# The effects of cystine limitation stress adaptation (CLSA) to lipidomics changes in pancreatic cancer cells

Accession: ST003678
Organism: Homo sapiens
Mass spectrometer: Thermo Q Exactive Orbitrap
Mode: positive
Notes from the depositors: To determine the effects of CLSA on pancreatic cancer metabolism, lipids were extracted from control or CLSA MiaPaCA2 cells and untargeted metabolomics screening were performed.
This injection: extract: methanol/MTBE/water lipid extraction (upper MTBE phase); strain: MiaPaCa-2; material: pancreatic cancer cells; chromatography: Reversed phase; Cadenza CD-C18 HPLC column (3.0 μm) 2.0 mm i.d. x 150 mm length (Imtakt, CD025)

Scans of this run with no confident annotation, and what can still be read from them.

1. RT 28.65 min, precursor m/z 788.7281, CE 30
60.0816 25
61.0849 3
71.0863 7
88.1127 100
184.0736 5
Low-mass fragments fit 88.1127 C5H14N+, 71.0863 C5H11+.

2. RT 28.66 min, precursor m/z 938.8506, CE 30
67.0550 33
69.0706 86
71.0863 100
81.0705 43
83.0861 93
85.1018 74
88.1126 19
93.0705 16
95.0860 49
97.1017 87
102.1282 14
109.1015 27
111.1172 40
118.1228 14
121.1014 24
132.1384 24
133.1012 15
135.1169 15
Ion formula probably C61H112NO5+. This ion alone may not settle the call.
Annotated peaks: 67.0550: C5H7+; 69.0706: C5H9+; 71.0863: C5H11+; 81.0705: C6H9+; 83.0861: C6H11+; 85.1018: C6H13+; 88.1126: C5H14N+; 93.0705: C7H9+; 95.0860: C7H11+; 97.1017: C7H13+; 102.1282: C6H16N+; 109.1015: C8H13+; 111.1172: C8H15+; 118.1228: C6H16NO+; 121.1014: C9H13+; 132.1384: C7H18NO+; 133.1012: C10H13+; 135.1169: C10H15+

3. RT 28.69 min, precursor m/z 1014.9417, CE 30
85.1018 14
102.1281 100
Ion formula probably C65H124NO6+. Class: Glycerolipids.
Annotated peaks: 85.1018: C6H13+

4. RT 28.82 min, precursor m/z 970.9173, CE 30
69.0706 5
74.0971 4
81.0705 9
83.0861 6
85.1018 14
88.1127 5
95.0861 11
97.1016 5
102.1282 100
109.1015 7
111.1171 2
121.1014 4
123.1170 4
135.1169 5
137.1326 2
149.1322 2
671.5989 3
Ion formula probably C63H120NO5+. This ion alone may not settle the call.
Annotated peaks: 69.0706: C5H9+; 74.0971: C4H12N+; 81.0705: C6H9+; 83.0861: C6H11+; 85.1018: C6H13+; 88.1127: C5H14N+; 95.0861: C7H11+; 97.1016: C7H13+; 102.1282: C6H16N+; 109.1015: C8H13+; 121.1014: C9H13+; 135.1169: C10H15+

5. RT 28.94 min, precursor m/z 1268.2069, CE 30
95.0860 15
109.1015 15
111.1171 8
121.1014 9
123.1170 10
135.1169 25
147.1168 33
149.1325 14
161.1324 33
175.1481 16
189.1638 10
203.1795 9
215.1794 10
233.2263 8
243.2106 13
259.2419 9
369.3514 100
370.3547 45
Low-mass fragments fit 161.1324 C12H17+, 149.1325 C11H17+, 147.1168 C11H15+, 135.1169 C10H15+, 123.1170 C9H15+, 121.1014 C9H13+, 111.1171 C8H15+, 109.1015 C8H13+, 95.0860 C7H11+.

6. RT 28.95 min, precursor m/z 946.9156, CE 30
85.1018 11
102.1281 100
Low-mass fragments fit 102.1281 C6H16N+, 85.1018 C6H13+.

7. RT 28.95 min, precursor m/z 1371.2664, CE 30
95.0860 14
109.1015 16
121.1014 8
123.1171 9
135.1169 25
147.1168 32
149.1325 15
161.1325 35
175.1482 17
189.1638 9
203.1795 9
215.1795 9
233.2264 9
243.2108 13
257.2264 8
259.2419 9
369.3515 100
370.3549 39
Likely the lipid CE 20:2 (C47H80O2, [2M+NH4]+). This ion alone may not settle the call.
Annotated peaks: 95.0860: C7H11+; 109.1015: C8H13+; 121.1014: C9H13+; 123.1171: C9H15+; 135.1169: C10H15+; 147.1168: C11H15+; 149.1325: C11H17+; 161.1325: C12H17+; 175.1482: C13H19+; 189.1638: C14H21+; 203.1795: C15H23+; 215.1795: C16H23+; 233.2264: C17H29+; 243.2108: C18H27+; 257.2264: C19H29+; 259.2419: C19H31+; 369.3515: C27H45+

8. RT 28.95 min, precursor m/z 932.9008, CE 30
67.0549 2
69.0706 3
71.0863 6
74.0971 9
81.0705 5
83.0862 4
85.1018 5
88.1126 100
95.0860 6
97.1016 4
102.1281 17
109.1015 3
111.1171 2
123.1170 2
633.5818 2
Low-mass fragments fit 102.1281 C6H16N+, 95.0860 C7H11+, 88.1126 C5H14N+, 74.0971 C4H12N+, 71.0863 C5H11+.

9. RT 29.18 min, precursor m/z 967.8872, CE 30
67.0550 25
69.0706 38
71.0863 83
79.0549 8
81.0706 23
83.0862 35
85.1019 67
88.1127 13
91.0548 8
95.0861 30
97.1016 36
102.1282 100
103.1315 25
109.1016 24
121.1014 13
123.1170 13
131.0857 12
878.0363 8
Low-mass fragments fit 131.0857 C10H11+, 123.1170 C9H15+, 121.1014 C9H13+, 109.1016 C8H13+, 102.1282 C6H16N+, 97.1016 C7H13+, 95.0861 C7H11+, 91.0548 C7H7+, 88.1127 C5H14N+, 85.1019 C6H13+, 83.0862 C6H11+, 81.0706 C6H9+, 79.0549 C6H7+, 71.0863 C5H11+, 69.0706 C5H9+.

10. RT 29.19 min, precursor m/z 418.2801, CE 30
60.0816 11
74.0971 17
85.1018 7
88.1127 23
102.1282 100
Ranked ion formulas (unconfirmed): C21H40NO7+ 0.83. If C21H40NO7+: fragment formulas: 102.1282 C6H16N+, 88.1127 C5H14N+, 85.1018 C6H13+, 74.0971 C4H12N+, 60.0816 C3H10N+.

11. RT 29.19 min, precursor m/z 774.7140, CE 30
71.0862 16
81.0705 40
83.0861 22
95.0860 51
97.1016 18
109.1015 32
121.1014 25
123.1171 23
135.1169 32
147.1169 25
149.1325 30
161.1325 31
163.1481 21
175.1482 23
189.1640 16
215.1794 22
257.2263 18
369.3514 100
Likely the lipid CE 26:4 (C53H88O2, [M+NH4]+). A better scan would help confirm this.
Annotated peaks: 71.0862: C5H11+; 81.0705: C6H9+; 83.0861: C6H11+; 95.0860: C7H11+; 97.1016: C7H13+; 109.1015: C8H13+; 121.1014: C9H13+; 123.1171: C9H15+; 135.1169: C10H15+; 147.1169: C11H15+; 149.1325: C11H17+; 161.1325: C12H17+; 163.1481: C12H19+; 175.1482: C13H19+; 189.1640: C14H21+; 215.1794: C16H23+; 257.2263: C19H29+; 369.3514: C27H45+

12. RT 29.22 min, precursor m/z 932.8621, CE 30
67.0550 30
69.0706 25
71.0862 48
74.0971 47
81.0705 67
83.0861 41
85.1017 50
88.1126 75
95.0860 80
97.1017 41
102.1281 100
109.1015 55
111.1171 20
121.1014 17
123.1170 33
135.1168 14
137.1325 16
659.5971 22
Ion formula probably C59H114NO6+. The spectrum may be mixed.
Annotated peaks: 67.0550: C5H7+; 69.0706: C5H9+; 71.0862: C5H11+; 81.0705: C6H9+; 83.0861: C6H11+; 85.1017: C6H13+; 95.0860: C7H11+; 97.1017: C7H13+; 109.1015: C8H13+; 111.1171: C8H15+; 121.1014: C9H13+; 123.1170: C9H15+; 135.1168: C10H15+; 137.1325: C10H17+; 659.5971: C43H79O4+

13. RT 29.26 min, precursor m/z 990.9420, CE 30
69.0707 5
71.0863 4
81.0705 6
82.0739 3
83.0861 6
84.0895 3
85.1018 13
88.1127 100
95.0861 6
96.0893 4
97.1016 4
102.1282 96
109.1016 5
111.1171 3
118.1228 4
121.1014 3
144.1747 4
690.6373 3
Ion formula probably C63H124NO6+. A better scan would help confirm this.
Annotated peaks: 69.0707: C5H9+; 71.0863: C5H11+; 81.0705: C6H9+; 83.0861: C6H11+; 85.1018: C6H13+; 95.0861: C7H11+; 97.1016: C7H13+; 109.1016: C8H13+

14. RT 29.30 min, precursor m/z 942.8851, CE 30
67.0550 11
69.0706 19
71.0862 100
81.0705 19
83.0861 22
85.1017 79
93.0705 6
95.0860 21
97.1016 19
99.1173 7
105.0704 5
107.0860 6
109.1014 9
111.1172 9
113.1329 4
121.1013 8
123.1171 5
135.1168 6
Ion formula probably C61H116NO5+.
Annotated peaks: 67.0550: C5H7+; 69.0706: C5H9+; 71.0862: C5H11+; 81.0705: C6H9+; 83.0861: C6H11+; 85.1017: C6H13+; 93.0705: C7H9+; 95.0860: C7H11+; 97.1016: C7H13+; 99.1173: C7H15+; 105.0704: C8H9+; 107.0860: C8H11+; 109.1014: C8H13+; 111.1172: C8H15+; 113.1329: C8H17+; 121.1013: C9H13+; 123.1171: C9H15+; 135.1168: C10H15+

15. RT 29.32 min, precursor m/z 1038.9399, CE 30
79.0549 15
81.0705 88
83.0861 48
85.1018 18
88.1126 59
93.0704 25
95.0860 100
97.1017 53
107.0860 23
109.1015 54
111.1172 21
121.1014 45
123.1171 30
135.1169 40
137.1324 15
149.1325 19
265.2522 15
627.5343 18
Ion formula probably C67H124NO6+.
Annotated peaks: 79.0549: C6H7+; 81.0705: C6H9+; 83.0861: C6H11+; 85.1018: C6H13+; 93.0704: C7H9+; 95.0860: C7H11+; 97.1017: C7H13+; 107.0860: C8H11+; 109.1015: C8H13+; 111.1172: C8H15+; 121.1014: C9H13+; 123.1171: C9H15+; 135.1169: C10H15+; 137.1324: C10H17+; 149.1325: C11H17+; 265.2522: C18H33O+; 627.5343: C41H71O4+

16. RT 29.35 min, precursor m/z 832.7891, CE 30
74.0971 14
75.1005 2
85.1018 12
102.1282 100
Low-mass fragments fit 102.1282 C6H16N+, 85.1018 C6H13+, 74.0971 C4H12N+.

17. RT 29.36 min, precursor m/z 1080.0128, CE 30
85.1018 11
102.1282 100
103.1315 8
Low-mass fragments fit 102.1282 C6H16N+, 85.1018 C6H13+.

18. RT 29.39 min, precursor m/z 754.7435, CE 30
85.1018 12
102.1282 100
Ion formula probably C51H96NO2+.
Annotated peaks: 85.1018: C6H13+

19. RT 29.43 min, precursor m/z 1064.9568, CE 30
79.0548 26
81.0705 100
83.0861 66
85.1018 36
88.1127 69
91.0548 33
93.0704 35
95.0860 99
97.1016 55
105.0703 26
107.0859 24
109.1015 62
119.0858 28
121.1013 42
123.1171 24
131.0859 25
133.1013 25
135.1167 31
Ion formula probably C69H126NO6+. A better scan would help confirm this.
Annotated peaks: 79.0548: C6H7+; 81.0705: C6H9+; 83.0861: C6H11+; 85.1018: C6H13+; 91.0548: C7H7+; 93.0704: C7H9+; 95.0860: C7H11+; 97.1016: C7H13+; 105.0703: C8H9+; 107.0859: C8H11+; 109.1015: C8H13+; 119.0858: C9H11+; 121.1013: C9H13+; 123.1171: C9H15+; 131.0859: C10H11+; 133.1013: C10H13+; 135.1167: C10H15+

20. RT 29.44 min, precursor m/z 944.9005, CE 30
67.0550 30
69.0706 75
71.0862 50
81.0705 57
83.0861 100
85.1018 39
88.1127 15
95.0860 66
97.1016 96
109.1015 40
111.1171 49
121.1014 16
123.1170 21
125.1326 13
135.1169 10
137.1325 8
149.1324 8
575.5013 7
Ion formula probably C61H118NO5+.
Annotated peaks: 67.0550: C5H7+; 69.0706: C5H9+; 71.0862: C5H11+; 81.0705: C6H9+; 83.0861: C6H11+; 85.1018: C6H13+; 95.0860: C7H11+; 97.1016: C7H13+; 109.1015: C8H13+; 111.1171: C8H15+; 121.1014: C9H13+; 123.1170: C9H15+; 125.1326: C9H17+; 135.1169: C10H15+; 137.1325: C10H17+; 149.1324: C11H17+; 575.5013: C37H67O4+

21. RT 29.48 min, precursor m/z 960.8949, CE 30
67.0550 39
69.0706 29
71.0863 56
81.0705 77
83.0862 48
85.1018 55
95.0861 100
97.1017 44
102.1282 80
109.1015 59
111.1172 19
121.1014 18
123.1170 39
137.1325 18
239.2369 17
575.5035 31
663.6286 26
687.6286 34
Composition C61H118NO6+; not identified further. Class: Glycerolipids. A better scan would help confirm this.
Annotated peaks: 67.0550: C5H7+; 69.0706: C5H9+; 71.0863: C5H11+; 81.0705: C6H9+; 83.0862: C6H11+; 85.1018: C6H13+; 95.0861: C7H11+; 97.1017: C7H13+; 109.1015: C8H13+; 111.1172: C8H15+; 121.1014: C9H13+; 123.1170: C9H15+; 137.1325: C10H17+; 239.2369: C16H31O+; 575.5035: C37H67O4+; 663.6286: C43H83O4+; 687.6286: C45H83O4+

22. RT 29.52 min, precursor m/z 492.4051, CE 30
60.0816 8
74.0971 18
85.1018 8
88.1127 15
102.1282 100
Low-mass fragments fit 102.1282 C6H16N+, 88.1127 C5H14N+, 85.1018 C6H13+, 74.0971 C4H12N+.

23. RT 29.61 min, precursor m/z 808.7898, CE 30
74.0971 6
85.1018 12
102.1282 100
Low-mass fragments fit 102.1282 C6H16N+, 85.1018 C6H13+, 74.0971 C4H12N+.

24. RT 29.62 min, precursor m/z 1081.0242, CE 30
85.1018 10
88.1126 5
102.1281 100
Low-mass fragments fit 102.1281 C6H16N+, 85.1018 C6H13+.

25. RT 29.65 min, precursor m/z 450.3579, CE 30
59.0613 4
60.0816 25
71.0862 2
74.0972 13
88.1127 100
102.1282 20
Ranked ion formulas (unconfirmed): C27H48NO4+ 0.87. If C27H48NO4+: assigned ions: 102.1282 C6H16N+, 88.1127 C5H14N+, 74.0972 C4H12N+, 60.0816 C3H10N+.
